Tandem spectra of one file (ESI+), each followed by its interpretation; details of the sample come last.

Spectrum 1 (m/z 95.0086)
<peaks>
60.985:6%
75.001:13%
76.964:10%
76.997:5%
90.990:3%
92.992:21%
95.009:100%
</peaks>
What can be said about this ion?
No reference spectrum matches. No confident formula. Losses from the precursor: H2O to 76.997, HF to 75.001. RT 19.6 min.

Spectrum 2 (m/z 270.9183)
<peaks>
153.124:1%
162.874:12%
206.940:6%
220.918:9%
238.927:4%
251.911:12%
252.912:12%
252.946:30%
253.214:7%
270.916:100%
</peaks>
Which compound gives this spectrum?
Likely inorganic or metal-containing ion. A better scan would help confirm this. Confidence 0.77. RT 23.5 min.

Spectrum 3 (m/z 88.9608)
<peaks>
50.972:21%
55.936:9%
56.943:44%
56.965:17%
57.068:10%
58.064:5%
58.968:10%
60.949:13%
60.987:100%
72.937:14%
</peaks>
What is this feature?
Likely inorganic or metal-containing ion. Confidence 0.80. RT 19.0 min.

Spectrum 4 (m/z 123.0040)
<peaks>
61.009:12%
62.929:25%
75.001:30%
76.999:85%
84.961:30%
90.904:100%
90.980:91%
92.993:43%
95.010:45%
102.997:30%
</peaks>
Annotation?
Likely inorganic or metal-containing ion. A better scan would help confirm this. Confidence 0.67. RT 19.0 min.

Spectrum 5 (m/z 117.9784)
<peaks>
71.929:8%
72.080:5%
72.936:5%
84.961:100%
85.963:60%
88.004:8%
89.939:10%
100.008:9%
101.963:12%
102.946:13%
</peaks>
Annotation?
Likely inorganic or metal-containing ion. Confidence 0.80. RT 18.5 min.

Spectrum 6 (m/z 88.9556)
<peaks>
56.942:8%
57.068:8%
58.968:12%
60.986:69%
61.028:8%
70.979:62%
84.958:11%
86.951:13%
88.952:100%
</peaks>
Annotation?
Likely inorganic or metal-containing ion. Confidence 0.80. RT 21.3 min.

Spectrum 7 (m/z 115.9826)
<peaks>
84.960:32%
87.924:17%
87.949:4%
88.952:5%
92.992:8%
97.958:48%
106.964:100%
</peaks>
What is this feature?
Likely inorganic or metal-containing ion. Confidence 0.80. RT 22.3 min.

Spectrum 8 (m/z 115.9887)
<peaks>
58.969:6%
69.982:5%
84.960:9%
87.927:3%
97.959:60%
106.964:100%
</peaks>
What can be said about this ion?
Likely inorganic or metal-containing ion. Confidence 0.80. RT 23.3 min.

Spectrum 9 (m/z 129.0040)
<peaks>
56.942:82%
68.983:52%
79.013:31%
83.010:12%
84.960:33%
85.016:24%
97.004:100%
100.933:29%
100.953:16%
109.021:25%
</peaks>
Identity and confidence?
Likely inorganic or metal-containing ion. Confidence 0.80. RT 19.1 min.

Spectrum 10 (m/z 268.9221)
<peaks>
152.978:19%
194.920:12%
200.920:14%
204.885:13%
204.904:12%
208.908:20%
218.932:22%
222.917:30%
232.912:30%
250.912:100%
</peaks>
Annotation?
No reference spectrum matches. No confident formula. Losses from the precursor: H2O to 250.912, CH2O2 to 222.917, CH2O2 + H2O to 204.904, C2H2O3 to 194.920. RT 20.3 min.

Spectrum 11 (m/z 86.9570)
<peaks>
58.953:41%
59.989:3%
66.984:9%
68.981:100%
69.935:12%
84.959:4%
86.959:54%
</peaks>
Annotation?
Likely inorganic or metal-containing ion. Confidence 0.80. RT 18.7 min.

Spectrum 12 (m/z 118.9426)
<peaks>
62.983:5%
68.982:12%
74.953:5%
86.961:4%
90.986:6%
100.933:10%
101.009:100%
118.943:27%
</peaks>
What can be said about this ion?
Likely inorganic or metal-containing ion. Confidence 0.80. RT 23.1 min.

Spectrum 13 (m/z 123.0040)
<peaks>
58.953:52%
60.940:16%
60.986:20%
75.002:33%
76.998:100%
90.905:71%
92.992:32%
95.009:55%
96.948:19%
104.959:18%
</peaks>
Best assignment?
Likely inorganic or metal-containing ion. A better scan would help confirm this. Confidence 0.63. RT 20.6 min.

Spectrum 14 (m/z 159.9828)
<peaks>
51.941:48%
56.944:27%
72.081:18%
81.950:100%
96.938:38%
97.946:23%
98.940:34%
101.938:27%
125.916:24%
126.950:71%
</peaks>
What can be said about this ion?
Ion formula probably C2H7ClNO3S+. A better scan would help confirm this. Much of the strong signal is not assigned to this ion. RT 19.0 min.

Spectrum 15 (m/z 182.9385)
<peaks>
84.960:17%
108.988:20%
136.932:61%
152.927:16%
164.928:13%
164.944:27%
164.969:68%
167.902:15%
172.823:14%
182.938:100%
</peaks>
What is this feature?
Likely inorganic or metal-containing ion. A better scan would help confirm this. Confidence 0.74. RT 22.8 min.

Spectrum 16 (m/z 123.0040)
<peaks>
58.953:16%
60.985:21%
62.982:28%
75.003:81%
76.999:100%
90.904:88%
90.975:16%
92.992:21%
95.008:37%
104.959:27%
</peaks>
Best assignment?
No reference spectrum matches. No confident formula. Losses from the precursor: CO to 95.008, CH2O2 to 76.999, C2H4O2 to 62.982. RT 21.7 min.

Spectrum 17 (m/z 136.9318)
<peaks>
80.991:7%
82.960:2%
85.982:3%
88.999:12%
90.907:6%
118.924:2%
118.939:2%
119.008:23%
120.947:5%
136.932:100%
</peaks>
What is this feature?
Likely inorganic or metal-containing ion. A better scan would help confirm this. Confidence 0.56. RT 20.5 min.

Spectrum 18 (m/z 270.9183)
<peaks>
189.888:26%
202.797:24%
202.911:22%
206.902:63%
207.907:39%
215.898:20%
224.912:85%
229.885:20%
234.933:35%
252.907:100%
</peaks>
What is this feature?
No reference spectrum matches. No confident formula. Losses from the precursor: H2O to 252.907, CH2O2 to 224.912, CH2O2 + H2O to 206.902. RT 22.8 min.

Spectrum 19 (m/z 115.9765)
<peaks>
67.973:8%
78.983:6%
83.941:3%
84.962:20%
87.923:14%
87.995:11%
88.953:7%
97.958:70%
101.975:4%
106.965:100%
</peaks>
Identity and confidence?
Likely inorganic or metal-containing ion. Confidence 0.80. RT 22.3 min.

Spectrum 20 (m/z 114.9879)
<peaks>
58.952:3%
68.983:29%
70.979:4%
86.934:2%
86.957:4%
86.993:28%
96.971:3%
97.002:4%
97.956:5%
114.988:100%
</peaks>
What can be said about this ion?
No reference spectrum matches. No confident formula. Losses from the precursor: CO to 86.993, C2H4 to 86.957, CH2O2 to 68.983. RT 23.2 min.

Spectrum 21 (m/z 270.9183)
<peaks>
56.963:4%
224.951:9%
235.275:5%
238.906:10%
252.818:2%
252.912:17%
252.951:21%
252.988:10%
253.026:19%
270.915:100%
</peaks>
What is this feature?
Likely inorganic or metal-containing ion. A better scan would help confirm this. Confidence 0.78. RT 20.1 min.

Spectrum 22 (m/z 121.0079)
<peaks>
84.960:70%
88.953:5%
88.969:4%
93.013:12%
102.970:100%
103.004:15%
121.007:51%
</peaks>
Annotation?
Likely inorganic or metal-containing ion. Confidence 0.80. RT 23.4 min.

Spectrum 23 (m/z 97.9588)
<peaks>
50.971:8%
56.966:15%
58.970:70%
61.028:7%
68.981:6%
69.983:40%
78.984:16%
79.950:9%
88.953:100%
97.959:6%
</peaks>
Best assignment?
Likely inorganic or metal-containing ion. Confidence 0.80. RT 22.3 min.

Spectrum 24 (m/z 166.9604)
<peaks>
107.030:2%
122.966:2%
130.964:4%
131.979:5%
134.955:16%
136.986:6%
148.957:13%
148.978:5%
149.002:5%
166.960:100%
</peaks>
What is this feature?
Likely inorganic or metal-containing ion. A better scan would help confirm this. Confidence 0.69. RT 19.5 min.

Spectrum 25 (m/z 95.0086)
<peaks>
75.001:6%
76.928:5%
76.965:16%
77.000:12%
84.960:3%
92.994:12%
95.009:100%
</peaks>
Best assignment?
Likely inorganic or metal-containing ion. A better scan would help confirm this. Confidence 0.62. RT 23.2 min.

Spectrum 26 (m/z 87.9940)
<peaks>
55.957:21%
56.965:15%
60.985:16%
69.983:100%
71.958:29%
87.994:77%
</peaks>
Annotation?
Likely inorganic or metal-containing ion. Confidence 0.80. RT 20.9 min.

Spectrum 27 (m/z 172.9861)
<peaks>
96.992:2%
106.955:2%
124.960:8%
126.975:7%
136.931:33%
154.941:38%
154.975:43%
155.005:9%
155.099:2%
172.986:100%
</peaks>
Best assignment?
Likely inorganic or metal-containing ion. Confidence 0.80. RT 21.7 min.

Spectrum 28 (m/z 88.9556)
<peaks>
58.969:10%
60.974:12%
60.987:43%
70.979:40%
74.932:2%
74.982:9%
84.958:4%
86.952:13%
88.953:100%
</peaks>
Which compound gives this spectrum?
Likely inorganic or metal-containing ion. Confidence 0.80. RT 21.9 min.

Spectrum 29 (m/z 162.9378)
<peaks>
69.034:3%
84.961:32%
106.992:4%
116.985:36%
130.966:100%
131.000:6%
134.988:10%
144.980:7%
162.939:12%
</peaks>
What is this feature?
Likely inorganic or metal-containing ion. Confidence 0.80. RT 19.5 min.

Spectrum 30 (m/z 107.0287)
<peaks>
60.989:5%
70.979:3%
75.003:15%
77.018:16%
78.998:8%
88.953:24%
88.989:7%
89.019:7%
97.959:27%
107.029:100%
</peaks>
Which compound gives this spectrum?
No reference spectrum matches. No confident formula. Losses from the precursor: H2O to 89.019, C2H4 to 78.998, CH2O to 77.018, CH4O to 75.003. RT 23.3 min.

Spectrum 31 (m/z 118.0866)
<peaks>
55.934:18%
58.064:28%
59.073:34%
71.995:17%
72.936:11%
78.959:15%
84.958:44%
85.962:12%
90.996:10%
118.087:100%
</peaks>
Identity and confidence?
Composition C5H12NO2+; not identified further. RT 19.2 min.

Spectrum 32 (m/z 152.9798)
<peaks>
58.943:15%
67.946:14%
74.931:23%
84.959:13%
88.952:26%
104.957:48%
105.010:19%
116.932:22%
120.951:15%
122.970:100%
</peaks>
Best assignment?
Likely inorganic or metal-containing ion. Confidence 0.80. RT 21.6 min.

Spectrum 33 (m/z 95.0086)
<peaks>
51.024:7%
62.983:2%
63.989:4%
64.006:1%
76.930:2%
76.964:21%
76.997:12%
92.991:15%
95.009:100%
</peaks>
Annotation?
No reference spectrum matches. No confident formula. Losses from the precursor: H2O to 76.997. RT 20.6 min.

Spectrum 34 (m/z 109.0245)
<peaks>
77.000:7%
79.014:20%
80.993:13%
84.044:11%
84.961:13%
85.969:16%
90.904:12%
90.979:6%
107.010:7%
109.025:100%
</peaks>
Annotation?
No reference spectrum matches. No confident formula. Losses from the precursor: C2H4 to 80.993, CH2O to 79.014. RT 19.7 min.

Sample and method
Organism or sample type: Mus musculus
Acquired on: 6545 Q-TOF LC/MS
Run details: material: bronchoalveolar lavage fluid; extract: chloroform-methanol-water (1:3:1); health: ARDS (acute respiratory distress syndrome); latitude and longitude as deposited: 40.00 N, 83.02 W; treatment: LPS, no vesicle treatment
Project: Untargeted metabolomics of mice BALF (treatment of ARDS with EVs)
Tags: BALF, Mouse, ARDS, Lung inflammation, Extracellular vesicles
